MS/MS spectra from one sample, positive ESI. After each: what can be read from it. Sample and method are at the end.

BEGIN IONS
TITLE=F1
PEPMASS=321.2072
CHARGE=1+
71.0862 489 C5H11+
99.0809 312 C6H11O+
107.0859 208 C8H11+
109.1016 191 C8H13+
125.0963 283 C8H13O+
164.1071 299
191.1068 244 C12H15O2+
192.1383 999
203.1278 240 C10H19O4+
205.1223 383 C13H17O2+
289.1796 301 C18H25O3+ (loss of CH4O)
290.2113 763
319.2247 490
321.2051 232 C19H29O4+ (precursor)
END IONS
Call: Tentative composition C19H29O4+. Confidence 0.80. Elutes at 10.8 min.

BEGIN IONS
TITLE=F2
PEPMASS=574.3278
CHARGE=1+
57.0706 114 C4H9+
71.0862 126 C5H11+
81.0705 76 C6H9+
83.0861 67 C6H11+
85.1018 83 C6H13+
95.0860 151 C7H11+
97.1017 60 C7H13+
109.1015 106 C8H13+
123.1168 60 C9H15+
239.2369 251 C16H31O+
257.2478 70 C16H33O2+
313.2735 999 C19H37O3+
314.2769 188
331.2842 167 C19H39O4+
END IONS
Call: A weak lead: SQMG 16:0, C25H48O11S, [M+NH4]+. Confidence 0.58. Elutes at 11.0 min.

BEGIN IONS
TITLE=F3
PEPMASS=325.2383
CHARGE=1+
71.0862 80 C5H11+
81.0705 62 C6H9+
95.0860 50 C7H11+
99.0809 57 C6H11O+
107.0859 43 C8H11+
109.1016 46 C8H13+
165.0911 48 C10H13O2+
193.1224 999 C12H17O2+
194.1258 310
277.2162 64 C18H29O2+ (loss of CH4O2)
291.1954 241 C18H27O3+ (loss of CH6O)
292.1989 131
293.2124 57 C18H29O3+ (loss of CH4O)
323.2217 44
END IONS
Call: Ion C19H33O4+, likely [M+H]+ of C19H32O4; structure open. Confidence 0.83. Elutes at 10.9 min.

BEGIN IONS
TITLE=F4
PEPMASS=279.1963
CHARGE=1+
67.0549 131 C5H7+
81.0705 251 C6H9+
93.0704 162 C7H9+
95.0861 294 C7H11+
107.0860 144 C8H11+
109.1016 178 C8H13+
121.1015 180
125.0599 255 C7H9O2+
135.1169 121 C10H15+
149.0235 360
209.1901 198 C14H25O+ (loss of C3H2O2)
251.2007 151 C16H27O2+ (loss of CO)
277.2163 278
279.1954 999 C17H27O3+ (precursor)
END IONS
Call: The ion is C17H27O3+. Confidence 1.00. Elutes at 10.7 min.

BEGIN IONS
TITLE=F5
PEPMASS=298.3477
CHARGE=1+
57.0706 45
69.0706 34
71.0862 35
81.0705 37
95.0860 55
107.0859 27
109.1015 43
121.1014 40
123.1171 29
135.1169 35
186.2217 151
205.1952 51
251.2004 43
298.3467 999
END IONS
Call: Tentative composition C20H44N+. Elutes at 11.0 min.

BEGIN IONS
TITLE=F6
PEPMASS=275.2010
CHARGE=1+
81.0705 111 C6H9+
93.0704 100 C7H9+
95.0861 116 C7H11+
119.0858 114 C9H11+
121.1014 117
133.1013 130 C10H13+
145.1013 87 C11H13+
147.1169 113 C11H15+
159.1169 108 C12H15+
161.0962 89 C11H13O+
247.2058 114 C17H27O+ (loss of CO)
257.1901 108 C18H25O+ (loss of H2O)
273.3260 278
275.2006 999 C18H27O2+ (precursor)
END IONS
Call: The ion is C18H27O2+. Confidence 1.00. Elutes at 11.0 min.

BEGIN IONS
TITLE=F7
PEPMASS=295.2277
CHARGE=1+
67.0549 418 C5H7+
69.0706 392 C5H9+
81.0705 805 C6H9+
93.0704 465 C7H9+
95.0860 853 C7H11+
109.1015 558 C8H13+
121.1014 426
123.1170 433 C9H15+
249.2213 815 C17H29O+ (loss of CH2O2)
263.2005 547 C17H27O2+ (loss of CH4O)
277.2163 814 C18H29O2+ (loss of H2O)
293.2104 959
293.2467 442
295.2267 999 C18H31O3+ (precursor)
END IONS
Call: The ion is C18H31O3+. Confidence 1.00. Elutes at 10.9 min.

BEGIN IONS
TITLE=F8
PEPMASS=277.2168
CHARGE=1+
67.0549 131 C5H7+
81.0705 227 C6H9+
93.0704 160 C7H9+
95.0860 259 C7H11+
107.0859 168 C8H11+
109.1015 171 C8H13+
119.0858 117 C9H11+
121.1014 199
133.1013 155 C10H13+
135.1169 166 C10H15+
147.1169 146 C11H15+
149.0234 203
275.2007 424
277.2162 999 C18H29O2+ (precursor)
END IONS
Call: The ion is C18H29O2+. Confidence 1.00. Elutes at 11.0 min.

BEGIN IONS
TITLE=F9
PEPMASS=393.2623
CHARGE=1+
69.0706 46 C5H9+
81.0705 63 C6H9+
83.0862 43 C6H11+
95.0861 76 C7H11+
105.0702 31 C8H9+
107.0860 37 C8H11+
109.1016 64 C8H13+
111.0445 35 C6H7O2+
121.1014 50
123.1171 37 C9H15+
133.1013 37 C10H13+
135.1169 31 C10H15+
147.1169 36 C11H15+
393.2613 999 C21H38NaO5+ (precursor)
END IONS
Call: Ion C21H38NaO5+, likely [M+Na]+ of C21H38O5; structure open. Confidence 0.73. Elutes at 11.0 min.

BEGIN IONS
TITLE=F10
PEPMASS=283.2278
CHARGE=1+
67.0549 314 C5H7+
81.0705 444 C6H9+
85.1018 372 C6H13+
95.0860 534 C7H11+
97.1017 288 C7H13+
107.0859 280 C8H11+
109.1016 519 C8H13+
113.0964 488 C7H13O+
121.1015 433
125.0963 431 C8H13O+
233.1903 286 C16H25O+ (loss of CH6O2)
251.2006 999 C16H27O2+ (loss of CH4O)
281.2591 335
283.2260 408 C17H31O3+ (precursor)
END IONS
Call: A weak lead: FA 16:2;O methyl ester, C17H30O3, [M+H]+. Confidence 0.59. Elutes at 10.8 min.

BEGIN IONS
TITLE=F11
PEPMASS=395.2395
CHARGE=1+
69.0705 621 C5H9+
81.0705 714 C6H9+
83.0861 708 C6H11+
95.0860 801 C7H11+
97.1016 607 C7H13+
109.1015 682 C8H13+
121.1013 402
123.1170 338 C9H15+
133.1012 340 C10H13+
135.1169 356 C10H15+
245.2261 614 C18H29+
263.2369 761 C18H31O+
393.2609 902
395.2388 999 C20H36NaO6+ (precursor)
END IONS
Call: Tentative composition C20H36NaO6+. This ion alone may not settle the call. Confidence 0.61. Elutes at 11.0 min.

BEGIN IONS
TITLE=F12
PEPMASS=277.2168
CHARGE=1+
67.0549 169 C5H7+
81.0705 276 C6H9+
93.0704 200 C7H9+
95.0860 308 C7H11+
107.0859 203 C8H11+
109.1016 210 C8H13+
119.0858 161 C9H11+
121.1014 214
133.1013 171 C10H13+
135.1169 176 C10H15+
147.1169 165 C11H15+
149.0234 208
275.2007 522
277.2164 999 C18H29O2+ (precursor)
END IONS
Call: The ion is C18H29O2+. Confidence 1.00. Elutes at 10.9 min.

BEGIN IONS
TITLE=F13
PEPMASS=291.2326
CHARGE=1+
67.0549 328 C5H7+
81.0705 440 C6H9+
93.0704 328 C7H9+
95.0860 527 C7H11+
107.0860 330 C8H11+
109.1016 422 C8H13+
119.0858 215 C9H11+
121.1014 420
133.1013 274 C10H13+
135.1169 278 C10H15+
165.0911 376 C10H13O2+
245.1901 222 C17H25O+ (loss of C2H6O)
289.2163 591
291.2319 999 C19H31O2+ (precursor)
END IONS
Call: The ion is C19H31O2+. Confidence 1.00. Elutes at 11.0 min.

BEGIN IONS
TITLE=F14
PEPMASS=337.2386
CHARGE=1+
69.0706 227 C5H9+
81.0705 362 C6H9+
83.0861 223 C6H11+
95.0860 442 C7H11+
107.0859 266 C8H11+
109.1015 348 C8H13+
121.1014 322
133.1013 233 C10H13+
135.1169 222 C10H15+
139.0154 245
273.1851 260 C18H25O2+ (loss of C2H8O2)
305.2110 999 C19H29O3+ (loss of CH4O)
335.2202 249
337.2360 505 C20H33O4+ (precursor)
END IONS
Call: Ion C20H33O4+, likely [M+H]+ of C20H32O4; structure open. Confidence 0.83. Elutes at 10.6 min.
Structure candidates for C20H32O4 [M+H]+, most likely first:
CCCCCCCCC=C=CC=CCC(C)(C(=O)OC)C(=O)OC (0.06)
methyl 16-methoxy-9-oxooctadeca-10,12,14-trienoate, CCC(C=CC=CC=CC(=O)CCCCCCCC(=O)OC)OC (0.04)
dimethyl (Z)-2-tetradec-9-ynylbut-2-enedioate, CCCCC#CCCCCCCCCC(=CC(=O)OC)C(=O)OC (0.03)
other (0.87)

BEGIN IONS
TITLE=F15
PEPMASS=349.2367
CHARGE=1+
69.0706 53 C5H9+
81.0705 83 C6H9+
95.0861 101 C7H11+
107.0860 60 C8H11+
109.1016 92 C8H13+
119.0858 56 C9H11+
121.1015 67
123.1171 50 C9H15+
133.1014 74 C10H13+
317.2102 51 C18H30NaO3+ (loss of CH4O)
321.2421 66 C18H34NaO3+ (loss of CO)
331.2269 64 C19H32NaO3+ (loss of H2O)
347.2201 77
349.2356 999 C19H34NaO4+ (precursor)
END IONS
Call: Tentative composition C19H34NaO4+. Confidence 0.74. Elutes at 10.7 min.

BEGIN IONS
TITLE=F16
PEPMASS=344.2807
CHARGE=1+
81.0705 347 C6H9+
83.0861 192 C6H11+
95.0860 350 C7H11+
107.0859 242 C8H11+
109.1016 332 C8H13+
121.1015 241
125.0963 212 C8H13O+
133.1013 216 C10H13+
277.2163 566 C18H29O2+ (loss of CH9NO2)
279.1956 509
293.2116 200
295.2268 999 C18H31O3+ (loss of CH7NO)
297.2058 446
309.2422 203 C19H33O3+ (loss of H2O + NH3)
END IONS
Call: Ion C19H38NO4+, likely [M+NH4]+ of C19H34O4; structure open. This scan alone may not settle the call. Confidence 0.92. Elutes at 10.7 min.

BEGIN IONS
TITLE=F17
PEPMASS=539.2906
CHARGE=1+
57.0706 584 C4H9+
71.0862 607 C5H11+
81.0705 498 C6H9+
83.0861 446 C6H11+
85.1017 433 C6H13+
95.0860 745 C7H11+
109.0288 560 C6H5O2+
109.1015 486 C8H13+
111.0444 545 C6H7O2+
127.0392 495 C6H7O3+
191.0008 563 C6H7O5S+
239.2369 919 C16H31O+
313.2737 757 C19H37O3+
539.2900 999 C25H47O10S+ (precursor)
END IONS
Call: Tentative composition C25H47O10S+. Confidence 0.51. Elutes at 11.0 min.

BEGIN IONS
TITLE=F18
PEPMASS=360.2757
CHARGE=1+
81.0705 229 C6H9+
91.0548 182 C7H7+
95.0860 252 C7H11+
107.0859 147 C8H11+
109.1016 220 C8H13+
113.0601 142 C6H9O2+
121.1014 185
223.2058 179 C15H27O+
251.2006 268 C16H27O2+
261.1849 266 C17H25O2+ (loss of C2H13NO3)
279.1955 569 C17H27O3+ (loss of C2H11NO2)
297.2061 708 C17H29O4+ (loss of C2H9NO)
311.2214 399 C18H31O4+ (loss of CH7NO)
358.3467 999
END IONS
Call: Ion C19H38NO5+, likely [M+NH4]+ of C19H34O5; structure open. Confidence 0.87. Elutes at 10.8 min.

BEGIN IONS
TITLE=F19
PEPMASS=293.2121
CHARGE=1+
67.0549 256 C5H7+
69.0706 247 C5H9+
81.0705 424 C6H9+
93.0704 313 C7H9+
95.0861 510 C7H11+
107.0859 297 C8H11+
109.1016 403 C8H13+
121.1014 351
133.1013 260 C10H13+
135.1169 273 C10H15+
263.2005 468 C17H27O2+ (loss of CH2O)
277.2163 647
291.2314 259
293.2108 999 C18H29O3+ (precursor)
END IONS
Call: The ion is C18H29O3+. This scan alone may not settle the call. Confidence 0.98. Elutes at 10.6 min.

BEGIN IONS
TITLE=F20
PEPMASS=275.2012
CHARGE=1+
81.0705 152 C6H9+
93.0704 128 C7H9+
95.0861 178 C7H11+
107.0859 125 C8H11+
109.1016 157 C8H13+
119.0858 143 C9H11+
121.1015 170
133.1013 166 C10H13+
135.1169 109 C10H15+
145.1013 102 C11H13+
147.1169 122 C11H15+
273.1851 106
273.3260 234
275.2006 999 C18H27O2+ (precursor)
END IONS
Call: The ion is C18H27O2+. Confidence 1.00. Elutes at 10.7 min.

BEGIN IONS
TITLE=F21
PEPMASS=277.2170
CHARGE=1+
67.0549 199 C5H7+
81.0705 307 C6H9+
93.0704 203 C7H9+
95.0860 353 C7H11+
107.0860 216 C8H11+
109.1016 293 C8H13+
121.1014 252
133.1013 203 C10H13+
135.1169 214 C10H15+
147.1169 172 C11H15+
149.0235 222
165.1275 203 C11H17O+
275.2007 472
277.2163 999 C18H29O2+ (precursor)
END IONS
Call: The ion is C18H29O2+. Confidence 1.00. Elutes at 10.7 min.

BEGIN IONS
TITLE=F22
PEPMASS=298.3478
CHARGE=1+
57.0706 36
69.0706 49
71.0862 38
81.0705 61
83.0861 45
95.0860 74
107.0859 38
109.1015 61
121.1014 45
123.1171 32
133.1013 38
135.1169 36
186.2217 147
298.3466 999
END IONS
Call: Tentative composition C20H44N+. Elutes at 10.9 min.

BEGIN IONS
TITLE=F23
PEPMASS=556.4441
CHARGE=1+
57.0706 69 C4H9+
71.0862 74 C5H11+
81.0704 54 C6H9+
89.0602 999 C4H9O2+
95.0860 79 C7H11+
109.1015 54 C8H13+
133.0860 742 C6H13O3+
177.1122 220 C8H17O4+
239.2371 75 C16H31O+
270.2791 193 C17H36NO+
313.2379 112
313.2733 254
371.2275 516 C16H35O9+
372.2310 89
END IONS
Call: Tentatively Octaethylene glycol monododecyl ether, CCCCCCCCCCCCOCCOCCOCCOCCOCCOCCOCCOCCO or a related isomer (C28H58O9, [M+NH4]+). Likely class: Organooxygen compounds. Confidence 0.70. Elutes at 11.0 min.
Structure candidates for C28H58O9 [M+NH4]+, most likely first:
Octaethylene glycol monododecyl ether, CCCCCCCCCCCCOCCOCCOCCOCCOCCOCCOCCOCCO (0.70)
other (0.30)

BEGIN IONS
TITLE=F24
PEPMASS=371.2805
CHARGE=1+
67.0550 287 C5H7+
81.0705 642 C6H9+
83.0862 290 C6H11+
95.0860 999 C7H11+
107.0859 331 C8H11+
109.1016 617 C8H13+
111.0444 362 C6H7O2+
121.1015 427
123.1171 406 C9H15+
135.1169 337 C10H15+
227.1280 359 C12H19O4+
289.2164 637 C19H29O2+ (loss of C2H10O3)
293.2474 513 C19H33O2+ (loss of C2H6O3)
307.2268 831 C19H31O3+ (loss of C2H8O2)
END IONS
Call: Ion C21H39O5+, likely [M+H]+ of C21H38O5; structure open. This ion alone may not settle the call. Confidence 0.71. Elutes at 11.0 min.

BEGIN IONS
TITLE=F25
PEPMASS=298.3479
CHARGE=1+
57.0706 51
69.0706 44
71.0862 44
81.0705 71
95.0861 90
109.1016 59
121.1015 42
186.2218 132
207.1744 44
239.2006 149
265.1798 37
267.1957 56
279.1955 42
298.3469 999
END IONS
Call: Tentative composition C20H44N+. Elutes at 10.7 min.

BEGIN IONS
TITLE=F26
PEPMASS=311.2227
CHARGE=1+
67.0550 274 C5H7+
69.0706 312 C5H9+
81.0705 532 C6H9+
83.0861 306 C6H11+
95.0861 542 C7H11+
109.1016 378 C8H13+
121.1015 304
135.1170 299 C10H15+
209.1902 384 C14H25O+
277.2164 663
278.2199 260
279.1956 999 C17H27O3+ (loss of CH4O)
297.2060 401 C17H29O4+ (loss of CH2)
309.2424 454
END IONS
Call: Ion C18H31O4+, likely [M+H]+ of C18H30O4; structure open. Confidence 0.85. Elutes at 10.7 min.

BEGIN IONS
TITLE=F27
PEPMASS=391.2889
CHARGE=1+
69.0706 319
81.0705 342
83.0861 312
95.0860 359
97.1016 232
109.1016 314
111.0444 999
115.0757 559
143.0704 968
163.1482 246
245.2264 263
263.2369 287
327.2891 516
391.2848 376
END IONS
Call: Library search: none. Candidate ion formulas, none certain: C21H43O4S+ (100% of fragment height). Small ions: 163.1482 C12H19+, 111.0444 C6H7O2+, 109.1016 C8H13+, 97.1016 C7H13+, 95.0860 C7H11+, 83.0861 C6H11+, 81.0705 C6H9+, 69.0706 C5H9+. Elutes at 10.9 min.

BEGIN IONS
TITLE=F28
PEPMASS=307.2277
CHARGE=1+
57.0706 171 C4H9+
71.0862 156 C5H11+
81.0705 175 C6H9+
89.0602 354
95.0860 185 C7H11+
107.0859 148 C8H11+
109.1016 169 C8H13+
163.1117 160 C11H15O+
247.2056 180 C17H27O+ (loss of C2H4O2)
275.2006 999 C18H27O2+ (loss of CH4O)
276.2042 182
277.2165 251 C18H29O2+ (loss of CH2O)
305.2599 246
307.2261 464 C19H31O3+ (precursor)
END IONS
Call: The ion is C19H31O3+. This scan alone may not settle the call. Confidence 0.96. Elutes at 10.9 min.

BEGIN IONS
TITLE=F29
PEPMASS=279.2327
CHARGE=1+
67.0549 492 C5H7+
81.0705 830 C6H9+
93.0704 337 C7H9+
95.0860 999 C7H11+
107.0860 325 C8H11+
109.1016 713 C8H13+
121.1015 398
123.1171 364 C9H15+
133.1013 287 C10H13+
135.1170 347 C10H15+
149.0235 784
207.1745 551 C14H23O+ (loss of C4H8O)
277.2166 424
279.2318 977 C18H31O2+ (precursor)
END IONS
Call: A weak lead: FA 18:2;O, C18H32O3, [M+H-H2O]+. Confidence 0.53. Elutes at 10.7 min.

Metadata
Listed for the study as a whole: Synechococcus, environmental samples
Acquired on: Q Exactive HF-X
Study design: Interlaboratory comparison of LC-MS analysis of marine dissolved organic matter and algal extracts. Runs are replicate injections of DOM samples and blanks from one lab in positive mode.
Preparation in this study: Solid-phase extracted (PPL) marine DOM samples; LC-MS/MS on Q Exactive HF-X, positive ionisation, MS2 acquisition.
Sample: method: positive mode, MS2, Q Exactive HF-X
Study: DOM Interlab-LCMS 2021 - lab 18
